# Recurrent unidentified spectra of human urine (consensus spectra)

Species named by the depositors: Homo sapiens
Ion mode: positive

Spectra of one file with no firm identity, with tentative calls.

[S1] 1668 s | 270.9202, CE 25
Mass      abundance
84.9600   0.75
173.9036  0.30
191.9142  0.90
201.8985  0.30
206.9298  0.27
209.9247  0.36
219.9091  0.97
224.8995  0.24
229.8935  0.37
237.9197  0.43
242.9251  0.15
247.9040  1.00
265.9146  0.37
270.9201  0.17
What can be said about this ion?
Reads as inorganic or metal-containing ion. Confidence 0.80.

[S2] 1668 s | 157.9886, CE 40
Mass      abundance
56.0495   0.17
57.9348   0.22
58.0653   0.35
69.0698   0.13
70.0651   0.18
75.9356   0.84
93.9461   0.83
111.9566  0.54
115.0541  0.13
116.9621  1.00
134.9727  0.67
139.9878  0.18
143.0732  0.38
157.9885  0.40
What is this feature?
Reads as inorganic or metal-containing ion. Confidence 0.80.

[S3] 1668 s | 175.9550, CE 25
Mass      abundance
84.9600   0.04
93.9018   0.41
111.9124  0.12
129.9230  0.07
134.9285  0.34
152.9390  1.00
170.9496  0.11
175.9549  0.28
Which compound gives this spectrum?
Reads as inorganic or metal-containing ion. Confidence 0.80.

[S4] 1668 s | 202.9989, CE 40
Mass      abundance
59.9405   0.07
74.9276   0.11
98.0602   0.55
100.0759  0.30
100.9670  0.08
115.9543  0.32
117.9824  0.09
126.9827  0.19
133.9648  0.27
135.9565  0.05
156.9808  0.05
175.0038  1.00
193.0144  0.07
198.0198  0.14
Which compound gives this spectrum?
Neutral losses: CO to 175.0038.

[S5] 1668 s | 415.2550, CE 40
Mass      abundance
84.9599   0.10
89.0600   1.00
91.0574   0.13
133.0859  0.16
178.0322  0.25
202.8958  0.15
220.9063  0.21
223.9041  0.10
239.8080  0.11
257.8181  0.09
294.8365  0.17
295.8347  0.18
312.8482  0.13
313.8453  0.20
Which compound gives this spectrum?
Ion formula probably C18H39O10+. A better scan would help confirm this. Much of the strong signal is not assigned to this ion.

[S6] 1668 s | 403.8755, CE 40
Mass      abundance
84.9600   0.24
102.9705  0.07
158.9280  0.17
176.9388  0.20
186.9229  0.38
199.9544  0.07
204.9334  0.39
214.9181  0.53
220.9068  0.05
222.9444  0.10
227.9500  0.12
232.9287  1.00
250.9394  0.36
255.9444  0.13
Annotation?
Reads as inorganic or metal-containing ion. Confidence 0.80.

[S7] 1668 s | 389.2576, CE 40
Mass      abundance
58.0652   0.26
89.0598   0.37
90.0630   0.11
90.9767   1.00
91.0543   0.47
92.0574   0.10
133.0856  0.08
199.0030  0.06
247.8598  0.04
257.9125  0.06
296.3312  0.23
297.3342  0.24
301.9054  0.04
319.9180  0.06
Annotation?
Ion formula probably C16H38NO9+. What was isolated is the M+1 isotope of that ion.

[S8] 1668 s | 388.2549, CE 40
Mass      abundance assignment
84.9597   0.05
89.0600   1.00      C4H9O2+ (*CCOCCO)
90.9767   0.04
133.0863  0.27      C6H13O3+ (*CCOCCOCCO)
269.8560  0.05
273.9552  0.05
287.8661  0.07
292.8712  0.04
293.8698  0.04
313.8462  0.17
314.8437  0.08
331.8567  0.07
336.8611  0.14
337.8592  0.04
Best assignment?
[M+NH4]+ of C16H34O9, probably Octaethylene glycol, OCCOCCOCCOCCOCCOCCOCCOCCO. Confidence 0.83.
Chance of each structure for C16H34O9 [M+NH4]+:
83% Octaethylene glycol, OCCOCCOCCOCCOCCOCCOCCOCCO
17% other

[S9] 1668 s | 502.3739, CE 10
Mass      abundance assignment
89.0594   0.03
291.2324  0.04
359.2061  0.14      C18H31O7+
485.3471  0.75      C27H49O7+ (loss of NH3)
486.3510  0.12
502.3735  1.00      precursor
Annotation?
Ion C27H52NO7+, likely [M+NH4]+ of C27H48O7; structure open. Likely class: Benzene and substituted derivatives. Confidence 0.86.
Chance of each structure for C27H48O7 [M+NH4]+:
13% CCCCCCC(C)(C)c1ccc(OCCOCCOCCOCCOCCOCCO)cc1
12% CCCCCCCCCc1ccc(OCCOCCOCCOCCOCCOCCO)cc1
75% other

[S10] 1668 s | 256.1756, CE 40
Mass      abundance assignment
57.0699   0.08      C4H9+
88.0755   0.16
89.0598   1.00      C4H9O2+
114.0661  0.20
115.9640  0.20
119.0016  0.08
133.0858  0.08      C6H13O3+
176.9382  0.07
185.0096  0.18
199.1351  0.10
210.8840  0.07
228.8941  0.07
229.0359  0.09
233.8998  0.07
What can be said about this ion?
Ion C10H26NO6+, likely [M+NH4]+ of C10H22O6; structure open. Likely class: Organooxygen compounds. Confidence 0.87.
Chance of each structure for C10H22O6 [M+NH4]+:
10% pentaethylene glycol, OCCOCCOCCOCCOCCO
90% other

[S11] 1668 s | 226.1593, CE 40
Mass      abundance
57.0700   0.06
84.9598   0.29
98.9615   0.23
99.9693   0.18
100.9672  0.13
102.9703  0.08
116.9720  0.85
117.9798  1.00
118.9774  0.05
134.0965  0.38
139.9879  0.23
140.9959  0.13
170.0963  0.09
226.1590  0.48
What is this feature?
Ion formula probably C16H20N+. The call may need more than this one scan. Much of the strong signal is not assigned to this ion.

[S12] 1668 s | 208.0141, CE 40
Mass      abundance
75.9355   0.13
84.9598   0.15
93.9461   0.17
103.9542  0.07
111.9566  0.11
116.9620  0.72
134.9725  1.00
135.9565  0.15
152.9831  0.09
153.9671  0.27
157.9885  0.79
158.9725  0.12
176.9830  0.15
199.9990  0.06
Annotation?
Reads as inorganic or metal-containing ion. Confidence 0.80.

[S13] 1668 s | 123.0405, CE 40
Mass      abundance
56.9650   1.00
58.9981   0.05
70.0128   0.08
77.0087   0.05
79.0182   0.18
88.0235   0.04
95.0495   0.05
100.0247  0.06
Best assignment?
Likely magnesium adduct ion: MgC4H7N2O+. A better scan would help confirm this. Confidence 0.73.

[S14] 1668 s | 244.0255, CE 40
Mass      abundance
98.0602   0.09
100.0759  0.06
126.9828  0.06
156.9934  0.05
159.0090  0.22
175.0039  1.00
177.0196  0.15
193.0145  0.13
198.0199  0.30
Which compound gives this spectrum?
Neutral losses: CH2O2 to 198.0199. Tentative formulas, best first: C7H11NNaO5S+ (score 0.29, explains 95%).

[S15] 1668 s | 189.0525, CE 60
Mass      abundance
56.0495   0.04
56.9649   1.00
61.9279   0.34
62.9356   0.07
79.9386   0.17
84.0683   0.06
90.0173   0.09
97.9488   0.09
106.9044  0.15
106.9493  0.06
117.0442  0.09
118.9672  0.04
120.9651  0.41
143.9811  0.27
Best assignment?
Composition C6H14KO4+; not identified further. Another ion of the same compound would help confirm this. Much of the strong signal is not assigned to this ion.

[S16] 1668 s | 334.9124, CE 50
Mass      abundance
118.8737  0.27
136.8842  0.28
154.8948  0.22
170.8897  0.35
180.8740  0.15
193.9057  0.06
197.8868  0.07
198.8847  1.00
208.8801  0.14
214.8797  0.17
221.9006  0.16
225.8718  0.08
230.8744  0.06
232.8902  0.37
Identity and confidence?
Reads as inorganic or metal-containing ion. Confidence 0.80.

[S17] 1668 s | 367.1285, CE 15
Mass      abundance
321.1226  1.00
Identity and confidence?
Neutral losses: CH2O2 to 321.1226. Tentative formulas, best first: C12H23N4O7S+ (score 0.33, explains 66%).

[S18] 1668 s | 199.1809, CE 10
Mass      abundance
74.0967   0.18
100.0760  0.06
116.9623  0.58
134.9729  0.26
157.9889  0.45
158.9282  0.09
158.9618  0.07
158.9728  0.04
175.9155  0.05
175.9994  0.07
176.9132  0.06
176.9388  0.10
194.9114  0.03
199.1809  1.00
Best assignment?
Ion formula probably C11H23N2O+. The call may need more than this one scan. Much of the strong signal is not assigned to this ion.

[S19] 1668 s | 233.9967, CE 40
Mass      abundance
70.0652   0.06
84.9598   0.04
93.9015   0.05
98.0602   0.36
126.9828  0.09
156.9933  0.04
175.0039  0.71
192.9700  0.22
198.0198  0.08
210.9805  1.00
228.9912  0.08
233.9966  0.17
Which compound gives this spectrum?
Not annotated.

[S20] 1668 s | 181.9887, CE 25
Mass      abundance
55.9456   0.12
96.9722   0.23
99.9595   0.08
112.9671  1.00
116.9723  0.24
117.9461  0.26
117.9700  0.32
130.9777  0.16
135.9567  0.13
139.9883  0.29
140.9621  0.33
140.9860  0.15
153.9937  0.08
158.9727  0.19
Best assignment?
Reads as inorganic or metal-containing ion. Confidence 0.80.

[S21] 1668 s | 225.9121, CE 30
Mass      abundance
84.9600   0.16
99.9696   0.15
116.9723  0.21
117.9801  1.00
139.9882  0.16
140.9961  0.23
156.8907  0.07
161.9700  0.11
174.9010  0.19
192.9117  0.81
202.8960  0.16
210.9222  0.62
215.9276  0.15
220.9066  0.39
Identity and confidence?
Reads as inorganic or metal-containing ion. Confidence 0.80.

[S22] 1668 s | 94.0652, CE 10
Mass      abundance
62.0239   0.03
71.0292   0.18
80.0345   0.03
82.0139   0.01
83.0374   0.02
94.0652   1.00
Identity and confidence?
Ion formula probably C6H8N+. The call may need more than this one scan.

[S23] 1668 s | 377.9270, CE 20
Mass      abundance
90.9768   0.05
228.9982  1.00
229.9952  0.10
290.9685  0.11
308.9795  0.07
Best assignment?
Tentative formulas, best first: C11H6BrFNO8+ (score 0.11, explains 45%).

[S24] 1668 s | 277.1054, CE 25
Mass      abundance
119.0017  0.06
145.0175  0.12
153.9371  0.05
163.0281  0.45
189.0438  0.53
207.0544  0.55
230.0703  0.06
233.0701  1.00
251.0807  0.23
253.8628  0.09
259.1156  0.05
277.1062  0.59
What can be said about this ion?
Reads as inorganic or metal-containing ion. A better scan would help confirm this. Confidence 0.78.

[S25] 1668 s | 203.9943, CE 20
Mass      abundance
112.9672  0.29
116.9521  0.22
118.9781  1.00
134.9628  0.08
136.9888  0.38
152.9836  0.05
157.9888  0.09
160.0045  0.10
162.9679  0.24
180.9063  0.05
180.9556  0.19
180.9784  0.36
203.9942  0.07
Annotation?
Reads as inorganic or metal-containing ion. Confidence 0.80.

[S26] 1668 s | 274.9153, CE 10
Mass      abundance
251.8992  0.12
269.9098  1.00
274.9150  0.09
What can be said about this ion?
Reads as inorganic or metal-containing ion. Confidence 0.80.

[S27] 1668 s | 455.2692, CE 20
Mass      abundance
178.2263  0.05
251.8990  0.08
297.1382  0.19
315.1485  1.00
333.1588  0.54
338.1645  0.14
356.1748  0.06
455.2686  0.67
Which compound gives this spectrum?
Tentative formulas, best first: C22H39N4O4S+ (score 0.19, explains 57%).

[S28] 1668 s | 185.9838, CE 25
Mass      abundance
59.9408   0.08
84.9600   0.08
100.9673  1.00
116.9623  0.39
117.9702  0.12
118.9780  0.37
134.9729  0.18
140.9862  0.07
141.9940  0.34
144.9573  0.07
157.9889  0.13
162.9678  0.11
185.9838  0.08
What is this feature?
Reads as inorganic or metal-containing ion. Confidence 0.80.

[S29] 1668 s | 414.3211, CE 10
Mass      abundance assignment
133.0850  0.05
271.1535  0.65      C14H23O5+
272.1570  0.07
397.2951  1.00      C23H41O5+ (loss of NH3)
398.2986  0.17
414.3237  0.33      precursor
Which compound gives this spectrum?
[M+NH4]+ of C23H40O5; a weak lead is CCCCCCC(C)(C)c1ccc(OCCOCCOCCOCCO)cc1 or something close to it. Confidence 0.51.
Chance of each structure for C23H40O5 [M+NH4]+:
41% CCCCCCC(C)(C)c1ccc(OCCOCCOCCOCCO)cc1
10% nonoxynol 4, CCCCCCCCCc1ccc(OCCOCCOCCOCCO)cc1
49% other
